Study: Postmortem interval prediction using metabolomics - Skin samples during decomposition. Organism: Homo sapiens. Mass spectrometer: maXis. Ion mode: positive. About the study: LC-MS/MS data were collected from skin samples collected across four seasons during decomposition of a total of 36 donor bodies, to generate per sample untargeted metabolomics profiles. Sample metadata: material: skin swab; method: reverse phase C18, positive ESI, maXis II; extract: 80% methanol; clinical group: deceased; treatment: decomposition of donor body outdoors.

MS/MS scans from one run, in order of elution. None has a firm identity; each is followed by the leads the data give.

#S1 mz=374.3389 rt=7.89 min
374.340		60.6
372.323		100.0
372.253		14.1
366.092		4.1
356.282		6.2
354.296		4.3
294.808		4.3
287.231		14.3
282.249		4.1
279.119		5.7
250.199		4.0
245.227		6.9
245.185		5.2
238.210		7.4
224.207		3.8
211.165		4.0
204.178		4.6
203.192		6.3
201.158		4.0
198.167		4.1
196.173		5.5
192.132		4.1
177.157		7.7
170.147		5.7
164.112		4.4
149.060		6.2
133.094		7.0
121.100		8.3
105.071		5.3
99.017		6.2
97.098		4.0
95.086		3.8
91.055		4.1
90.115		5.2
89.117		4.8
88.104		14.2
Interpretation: Ranked ion formulas (unconfirmed): C25H44NO+ 0.18. By mass alone: 99.017 C3H3N2O2+.

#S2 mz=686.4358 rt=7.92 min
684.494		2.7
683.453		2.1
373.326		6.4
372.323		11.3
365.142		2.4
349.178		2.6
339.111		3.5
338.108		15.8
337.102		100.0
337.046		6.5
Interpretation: Ranked ion formulas (unconfirmed): C36H65NO9P+ 0.11.

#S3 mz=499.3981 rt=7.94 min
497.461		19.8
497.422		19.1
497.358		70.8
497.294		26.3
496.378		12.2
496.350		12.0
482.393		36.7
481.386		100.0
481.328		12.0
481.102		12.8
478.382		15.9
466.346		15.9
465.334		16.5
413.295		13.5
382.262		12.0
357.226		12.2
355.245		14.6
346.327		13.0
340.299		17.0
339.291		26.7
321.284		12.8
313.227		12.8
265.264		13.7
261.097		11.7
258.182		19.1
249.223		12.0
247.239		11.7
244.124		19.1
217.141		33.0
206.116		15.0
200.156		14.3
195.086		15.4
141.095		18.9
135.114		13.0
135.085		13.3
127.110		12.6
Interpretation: Best ion formula, uncertain: C29H55O6+.

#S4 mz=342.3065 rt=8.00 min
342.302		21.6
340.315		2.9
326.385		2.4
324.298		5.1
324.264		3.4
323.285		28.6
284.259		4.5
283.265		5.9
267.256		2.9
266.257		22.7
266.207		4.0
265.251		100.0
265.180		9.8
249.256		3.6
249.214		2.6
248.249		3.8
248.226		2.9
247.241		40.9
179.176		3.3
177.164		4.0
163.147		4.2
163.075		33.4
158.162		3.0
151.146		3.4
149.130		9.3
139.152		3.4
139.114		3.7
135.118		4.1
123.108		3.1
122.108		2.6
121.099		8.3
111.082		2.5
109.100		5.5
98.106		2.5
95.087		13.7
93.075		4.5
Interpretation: Best ion formula, uncertain: C21H41O3+. What was isolated is the M+1 isotope of that ion. (p = 0.69)

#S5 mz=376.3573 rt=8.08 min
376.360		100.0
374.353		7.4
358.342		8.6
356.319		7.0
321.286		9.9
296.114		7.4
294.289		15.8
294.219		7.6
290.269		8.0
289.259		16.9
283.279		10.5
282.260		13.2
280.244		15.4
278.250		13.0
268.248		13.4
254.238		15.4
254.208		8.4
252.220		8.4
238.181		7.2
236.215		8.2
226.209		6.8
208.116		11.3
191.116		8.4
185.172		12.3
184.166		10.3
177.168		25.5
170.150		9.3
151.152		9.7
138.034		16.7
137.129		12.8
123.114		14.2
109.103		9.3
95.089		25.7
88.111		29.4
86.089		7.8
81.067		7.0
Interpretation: By mass alone: 109.103 C8H13+, 88.111 C5H14N+.

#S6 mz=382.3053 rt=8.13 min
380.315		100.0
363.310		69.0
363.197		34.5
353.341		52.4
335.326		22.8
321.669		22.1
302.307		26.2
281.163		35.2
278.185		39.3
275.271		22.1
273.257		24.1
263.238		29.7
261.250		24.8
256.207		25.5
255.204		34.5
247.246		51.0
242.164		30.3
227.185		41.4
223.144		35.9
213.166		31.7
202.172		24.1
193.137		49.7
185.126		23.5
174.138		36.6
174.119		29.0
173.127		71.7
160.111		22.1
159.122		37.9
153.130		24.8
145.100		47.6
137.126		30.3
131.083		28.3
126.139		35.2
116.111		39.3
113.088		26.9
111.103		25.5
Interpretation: The ion is C24H41NNaO+. This ion alone may not settle the call.

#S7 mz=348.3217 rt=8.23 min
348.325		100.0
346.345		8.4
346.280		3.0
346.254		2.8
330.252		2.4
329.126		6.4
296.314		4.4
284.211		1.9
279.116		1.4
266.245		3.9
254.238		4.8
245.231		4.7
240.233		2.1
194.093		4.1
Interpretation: The ion is C21H43NNaO+. This ion alone may not settle the call.

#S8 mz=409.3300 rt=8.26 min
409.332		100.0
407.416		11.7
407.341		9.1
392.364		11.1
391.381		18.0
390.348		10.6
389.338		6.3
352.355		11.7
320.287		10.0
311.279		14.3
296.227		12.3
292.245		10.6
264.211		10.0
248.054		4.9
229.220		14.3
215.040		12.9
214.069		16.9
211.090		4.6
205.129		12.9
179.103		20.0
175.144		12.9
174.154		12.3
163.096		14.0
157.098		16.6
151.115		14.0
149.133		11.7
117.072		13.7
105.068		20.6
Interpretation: Best ion formula, uncertain: C25H45O4+. This ion alone may not settle the call.

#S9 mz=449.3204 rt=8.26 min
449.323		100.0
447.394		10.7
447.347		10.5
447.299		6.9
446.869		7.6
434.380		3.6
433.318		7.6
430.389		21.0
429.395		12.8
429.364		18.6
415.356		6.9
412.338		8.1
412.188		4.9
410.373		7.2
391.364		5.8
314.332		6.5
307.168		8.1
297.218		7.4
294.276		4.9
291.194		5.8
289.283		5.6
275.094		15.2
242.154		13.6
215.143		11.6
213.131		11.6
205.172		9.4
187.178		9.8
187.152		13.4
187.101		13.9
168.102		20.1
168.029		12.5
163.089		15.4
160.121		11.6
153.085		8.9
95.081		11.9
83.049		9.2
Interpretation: Best ion formula, uncertain: C25H46NaO5+. This ion alone may not settle the call.

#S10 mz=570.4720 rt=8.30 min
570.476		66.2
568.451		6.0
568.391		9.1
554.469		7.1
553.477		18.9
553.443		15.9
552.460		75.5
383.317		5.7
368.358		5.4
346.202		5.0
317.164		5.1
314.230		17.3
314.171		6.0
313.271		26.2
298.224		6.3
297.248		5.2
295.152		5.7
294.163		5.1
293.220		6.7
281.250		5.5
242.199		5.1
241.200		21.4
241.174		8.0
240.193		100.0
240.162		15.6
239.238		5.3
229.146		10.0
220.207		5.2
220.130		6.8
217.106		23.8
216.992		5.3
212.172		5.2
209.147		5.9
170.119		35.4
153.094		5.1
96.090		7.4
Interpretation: Best ion formula, uncertain: C33H64NO6+. (p = 0.82).
Peak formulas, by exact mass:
- 570.476 = C33H64NO6+ (precursor)
- 553.443 = C33H61O6+ (loss of NH3)
- 552.460 = C33H62NO5+ (loss of H2O)
- 383.317 = C23H43O4+
- 314.230 = C17H32NO4+
- 313.271 = C19H37O3+
- 295.152 = C16H23O5+
- 281.250 = C18H33O2+
- 240.162 = C13H22NO3+
- 239.238 = C16H31O+
- 220.207 = C15H26N+
- 217.106 = C10H17O5+
- 170.119 = C9H16NO2+
Structure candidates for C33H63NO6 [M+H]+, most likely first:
- CCCCCCCCCCCCCCCC(=O)OC(CO)COC(=O)CCCCCCCCCCCNC(C)=O 20%
- CCCCCCCCCCCCCCC(=O)OC(CO)COC(=O)CCCCCCCCCCCCNC(C)=O 5%
- CCCCCCCCCCCCCC(=O)OC(CO)COC(=O)CCCCCCCCCCCCCNC(C)=O 3%
- other 72%

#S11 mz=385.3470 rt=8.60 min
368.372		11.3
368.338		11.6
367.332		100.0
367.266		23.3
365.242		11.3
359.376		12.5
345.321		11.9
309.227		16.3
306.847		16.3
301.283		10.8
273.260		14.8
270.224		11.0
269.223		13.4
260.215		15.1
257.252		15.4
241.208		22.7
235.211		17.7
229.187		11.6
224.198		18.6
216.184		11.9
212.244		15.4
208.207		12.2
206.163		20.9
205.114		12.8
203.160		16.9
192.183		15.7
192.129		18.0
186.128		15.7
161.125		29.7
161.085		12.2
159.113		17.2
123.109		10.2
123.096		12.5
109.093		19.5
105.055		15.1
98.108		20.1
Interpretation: The ion is C27H45O+. This scan alone may not settle the call. Much of the strong signal is not assigned to this ion.

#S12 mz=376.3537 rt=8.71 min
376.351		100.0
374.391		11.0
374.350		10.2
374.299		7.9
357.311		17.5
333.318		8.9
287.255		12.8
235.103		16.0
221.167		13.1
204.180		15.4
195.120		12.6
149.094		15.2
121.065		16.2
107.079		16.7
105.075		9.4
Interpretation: Best ion formula, uncertain: C23H47NNaO+. This ion alone may not settle the call.

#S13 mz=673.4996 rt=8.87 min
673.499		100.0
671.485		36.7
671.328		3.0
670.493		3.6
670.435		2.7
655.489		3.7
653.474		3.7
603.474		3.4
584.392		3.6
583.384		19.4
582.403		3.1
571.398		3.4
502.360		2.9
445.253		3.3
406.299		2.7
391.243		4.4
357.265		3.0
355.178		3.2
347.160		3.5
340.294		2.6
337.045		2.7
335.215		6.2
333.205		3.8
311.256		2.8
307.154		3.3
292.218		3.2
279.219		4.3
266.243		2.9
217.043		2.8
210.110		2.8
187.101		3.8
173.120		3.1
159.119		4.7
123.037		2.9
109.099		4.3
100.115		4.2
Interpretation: Best ion formula, uncertain: C39H70NaO7+. This spectrum alone may not be enough to confirm it.

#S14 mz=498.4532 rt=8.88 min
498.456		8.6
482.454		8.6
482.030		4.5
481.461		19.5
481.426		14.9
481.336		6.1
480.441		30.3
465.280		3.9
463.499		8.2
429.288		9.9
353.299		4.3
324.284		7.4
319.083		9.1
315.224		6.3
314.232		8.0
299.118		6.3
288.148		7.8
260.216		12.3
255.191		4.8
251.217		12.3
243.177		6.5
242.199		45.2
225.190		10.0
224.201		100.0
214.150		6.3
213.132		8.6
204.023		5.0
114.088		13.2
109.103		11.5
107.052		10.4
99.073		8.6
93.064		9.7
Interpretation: Best ion formula, uncertain: C30H60NO4+. (p = 0.63).
Peak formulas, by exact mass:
- 498.456 = C30H60NO4+ (precursor)
- 481.426 = C30H57O4+ (loss of NH3)
- 480.441 = C30H58NO3+ (loss of H2O)
- 314.232 = C17H32NO4+
- 243.177 = C17H23O+
- 224.201 = C14H26NO+
- 109.103 = C8H13+

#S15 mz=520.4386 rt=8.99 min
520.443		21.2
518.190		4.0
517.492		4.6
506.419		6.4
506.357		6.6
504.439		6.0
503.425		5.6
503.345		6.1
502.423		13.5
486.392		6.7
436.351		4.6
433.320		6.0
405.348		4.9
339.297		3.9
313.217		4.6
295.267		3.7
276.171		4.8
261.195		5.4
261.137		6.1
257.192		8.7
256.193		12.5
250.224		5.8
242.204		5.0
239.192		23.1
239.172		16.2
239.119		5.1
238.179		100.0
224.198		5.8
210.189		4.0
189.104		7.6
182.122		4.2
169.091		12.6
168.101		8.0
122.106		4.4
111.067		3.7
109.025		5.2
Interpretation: Best ion formula, uncertain: C30H59NNaO4+. This ion alone may not settle the call. (p = 0.50).
Peak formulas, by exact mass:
- 506.419 = C29H57NNaO4+ (loss of CH2)
- 502.423 = C30H57NNaO3+ (loss of H2O)
- 257.192 = C18H25O+
- 256.193 = C14H26NO3+
- 224.198 = C12H27NNaO+
- 109.025 = C4H6NaO2+

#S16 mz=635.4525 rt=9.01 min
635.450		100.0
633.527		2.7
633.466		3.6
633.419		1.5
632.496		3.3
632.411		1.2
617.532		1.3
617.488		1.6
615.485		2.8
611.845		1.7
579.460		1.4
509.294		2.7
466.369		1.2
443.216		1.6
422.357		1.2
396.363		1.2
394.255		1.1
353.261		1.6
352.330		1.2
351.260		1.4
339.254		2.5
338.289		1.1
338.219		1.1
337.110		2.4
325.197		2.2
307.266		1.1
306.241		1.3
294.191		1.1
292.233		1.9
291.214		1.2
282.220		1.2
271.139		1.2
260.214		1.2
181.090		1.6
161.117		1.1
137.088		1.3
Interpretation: Best ion formula, uncertain: C35H64NaO8+. This ion alone may not settle the call.
